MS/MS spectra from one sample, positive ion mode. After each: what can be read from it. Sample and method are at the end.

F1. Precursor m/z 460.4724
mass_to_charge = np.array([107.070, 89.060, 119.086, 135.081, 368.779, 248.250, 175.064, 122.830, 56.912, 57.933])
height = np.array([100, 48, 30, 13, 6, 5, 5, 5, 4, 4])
By mass alone: 135.081 C9H11O+, 119.086 C9H11+, 107.070 C4H11O3+, 89.060 C4H9O2+. Commonly read as 89.060 (polyethylene glycol unit), though other structures fit. Elutes at 8.0 min.

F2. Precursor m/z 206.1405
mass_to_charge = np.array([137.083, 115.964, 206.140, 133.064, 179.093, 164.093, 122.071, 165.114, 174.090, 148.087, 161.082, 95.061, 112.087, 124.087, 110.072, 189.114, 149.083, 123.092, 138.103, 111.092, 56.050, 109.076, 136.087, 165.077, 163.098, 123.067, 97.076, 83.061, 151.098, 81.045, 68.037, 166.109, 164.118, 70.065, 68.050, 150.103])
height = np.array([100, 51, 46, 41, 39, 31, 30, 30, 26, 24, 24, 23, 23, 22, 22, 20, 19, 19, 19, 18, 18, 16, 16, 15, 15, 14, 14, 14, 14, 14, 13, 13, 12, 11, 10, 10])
Ion formula probably C10H16N5+. Confidence 0.68. Elutes at 8.0 min.
Assigned peaks: m/z 206.140 precursor | m/z 189.114 C10H13N4+ (loss of NH3) | m/z 174.090 C9H10N4+• | m/z 166.109 C7H12N5+ (loss of C3H4) | m/z 165.114 C8H13N4+ (loss of C2H3N) | m/z 164.118 C9H14N3+ (loss of CH2N2) | m/z 164.093 C7H10N5+ (loss of C3H6) | m/z 163.098 C8H11N4+ (loss of C2H5N) | m/z 161.082 C8H9N4+ (loss of C2H7N) | m/z 151.098 C7H11N4+ (loss of C3H5N) | m/z 150.103 C8H12N3+ (loss of C2H4N2) | m/z 149.083 C7H9N4+ (loss of C3H7N) | m/z 148.087 C8H10N3+ (loss of C2H6N2) | m/z 138.103 C7H12N3+ (loss of C3H4N2) | m/z 137.083 C6H9N4+ (loss of C4H7N) | m/z 136.087 C7H10N3+ (loss of C3H6N2) | m/z 133.064 C7H7N3+• | m/z 124.087 C6H10N3+ (loss of C4H6N2) | m/z 123.092 C7H11N2+ (loss of C3H5N3) | m/z 123.067 C5H7N4+ (loss of C5H9N) | m/z 122.071 C6H8N3+ (loss of C4H8N2) | m/z 112.087 C5H10N3+ (loss of C5H6N2) | m/z 111.092 C6H11N2+ (loss of C4H5N3) | m/z 110.072 C5H8N3+ (loss of C5H8N2) | m/z 109.076 C6H9N2+ (loss of C4H7N3) | m/z 97.076 C5H9N2+ (loss of C5H7N3) | m/z 95.061 C5H7N2+ (loss of C5H9N3) | m/z 83.061 C4H7N2+ (loss of C6H9N3) | m/z 81.045 C4H5N2+ (loss of C6H11N3) | m/z 70.065 C4H8N+ (loss of C6H8N4) | m/z 68.050 C4H6N+ (loss of C6H10N4) | m/z 56.050 C3H6N+ (loss of C7H10N4)

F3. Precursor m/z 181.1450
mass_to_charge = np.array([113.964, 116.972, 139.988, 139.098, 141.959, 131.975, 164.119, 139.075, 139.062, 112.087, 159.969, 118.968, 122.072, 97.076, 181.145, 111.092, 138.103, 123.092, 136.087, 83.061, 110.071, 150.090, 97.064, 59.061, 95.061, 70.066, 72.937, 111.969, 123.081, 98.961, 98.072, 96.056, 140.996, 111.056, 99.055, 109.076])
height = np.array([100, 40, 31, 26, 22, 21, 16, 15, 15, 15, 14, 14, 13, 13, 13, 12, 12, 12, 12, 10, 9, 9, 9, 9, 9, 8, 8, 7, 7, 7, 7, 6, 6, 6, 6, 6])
Ion formula C9H17N4+; adduct and structure open. This scan alone may not settle the call. Much of the strong signal is not assigned to this ion. Elutes at 8.0 min.

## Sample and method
MS platform: Q Exactive
Run type: pooled QC
Project: U19 T1000 Serum Untargeted Metabolomics
